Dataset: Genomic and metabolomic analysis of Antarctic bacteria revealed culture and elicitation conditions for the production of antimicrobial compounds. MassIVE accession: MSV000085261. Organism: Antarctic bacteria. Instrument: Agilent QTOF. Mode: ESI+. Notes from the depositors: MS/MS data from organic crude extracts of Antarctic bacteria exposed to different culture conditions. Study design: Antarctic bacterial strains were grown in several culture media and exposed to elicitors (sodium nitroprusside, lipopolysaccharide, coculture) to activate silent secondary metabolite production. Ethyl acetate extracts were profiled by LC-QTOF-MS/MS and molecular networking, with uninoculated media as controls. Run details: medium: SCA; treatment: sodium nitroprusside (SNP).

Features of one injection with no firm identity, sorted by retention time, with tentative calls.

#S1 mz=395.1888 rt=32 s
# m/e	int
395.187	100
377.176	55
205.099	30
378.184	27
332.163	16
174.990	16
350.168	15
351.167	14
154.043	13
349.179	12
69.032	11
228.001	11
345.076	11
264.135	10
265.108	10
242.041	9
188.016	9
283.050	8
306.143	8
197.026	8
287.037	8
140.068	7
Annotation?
Neutral losses: H2O to 377.176, CH3NO to 350.168.

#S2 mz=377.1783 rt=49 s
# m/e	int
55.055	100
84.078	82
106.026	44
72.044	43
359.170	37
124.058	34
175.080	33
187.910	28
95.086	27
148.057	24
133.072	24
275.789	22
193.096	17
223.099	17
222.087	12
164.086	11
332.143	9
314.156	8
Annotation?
Neutral losses: H2O to 359.170. Small ions: 95.086 C7H11+, 72.044 C3H6NO+, 55.055 C4H7+.

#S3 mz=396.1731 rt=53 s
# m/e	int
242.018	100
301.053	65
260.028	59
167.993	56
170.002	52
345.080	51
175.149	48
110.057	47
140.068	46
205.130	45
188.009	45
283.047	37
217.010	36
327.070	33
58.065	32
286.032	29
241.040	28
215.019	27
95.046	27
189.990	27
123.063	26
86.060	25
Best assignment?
Small ions: 86.060 C4H8NO+, 58.065 C3H8N+.

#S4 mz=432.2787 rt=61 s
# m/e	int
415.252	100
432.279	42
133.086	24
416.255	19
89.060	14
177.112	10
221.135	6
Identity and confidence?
[M+NH4]+ of C18H38O10, probably Nonaethylene glycol, OCCOCCOCCOCCOCCOCCOCCOCCOCCO. Likely class: Organooxygen compounds. Confidence 0.87.
Peak formulas, by exact mass: 432.279 C18H42NO10+ (precursor); 415.252 C18H39O10+ loss of NH3; 177.112 C8H17O4+ (piece *CCOCCOCCOCCO); 133.086 C6H13O3+ (piece *CCOCCOCCO); 89.060 C4H9O2+ (piece *CCOCCO)
Ranked candidates for C18H38O10 [M+NH4]+: Nonaethylene glycol, OCCOCCOCCOCCOCCOCCOCCOCCOCCO (87%); not listed (13%)

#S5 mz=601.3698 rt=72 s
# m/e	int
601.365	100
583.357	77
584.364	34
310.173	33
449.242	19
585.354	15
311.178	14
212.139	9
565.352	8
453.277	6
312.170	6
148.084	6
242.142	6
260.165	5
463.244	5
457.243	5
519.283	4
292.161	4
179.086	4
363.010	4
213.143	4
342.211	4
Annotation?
Neutral losses: H2O to 583.357, 2 H2O to 565.352. Candidate ion formulas, none certain: C34H50N4NaO4+ (score 0.10, explains 97%).

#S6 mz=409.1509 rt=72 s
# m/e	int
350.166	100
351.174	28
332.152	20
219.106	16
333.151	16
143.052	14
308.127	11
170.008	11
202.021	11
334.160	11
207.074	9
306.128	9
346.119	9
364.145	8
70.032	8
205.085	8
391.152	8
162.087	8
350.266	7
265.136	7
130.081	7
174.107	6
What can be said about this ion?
Small ions: 170.008 C6H4NO5+.

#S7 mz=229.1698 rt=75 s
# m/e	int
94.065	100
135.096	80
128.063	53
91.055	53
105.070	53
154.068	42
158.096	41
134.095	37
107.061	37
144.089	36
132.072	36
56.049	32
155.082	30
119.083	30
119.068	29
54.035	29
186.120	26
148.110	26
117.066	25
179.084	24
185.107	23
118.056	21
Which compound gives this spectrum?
Ion formula probably C15H21N2+.

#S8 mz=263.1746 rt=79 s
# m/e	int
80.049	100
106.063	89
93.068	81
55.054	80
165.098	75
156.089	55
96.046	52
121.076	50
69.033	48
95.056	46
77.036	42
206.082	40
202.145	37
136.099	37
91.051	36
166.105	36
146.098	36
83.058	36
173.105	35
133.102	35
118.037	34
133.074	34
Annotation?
Small ions: 96.046 C5H6NO+, 55.054 C4H7+. Candidate ion formulas, none certain: C15H23N2O2+ (score 0.38, explains 63%).
